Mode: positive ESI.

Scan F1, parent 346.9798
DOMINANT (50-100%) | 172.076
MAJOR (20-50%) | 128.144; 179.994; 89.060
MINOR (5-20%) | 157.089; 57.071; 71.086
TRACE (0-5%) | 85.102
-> Low-mass fragments fit 128.144 C8H18N+, 89.060 C4H9O2+, 71.086 C5H11+, 57.071 C4H9+. RT 37.2 min.

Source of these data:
Source given for the study: environmental samples
Material: fracking fluid
Method: amino acid targeted analysis
Data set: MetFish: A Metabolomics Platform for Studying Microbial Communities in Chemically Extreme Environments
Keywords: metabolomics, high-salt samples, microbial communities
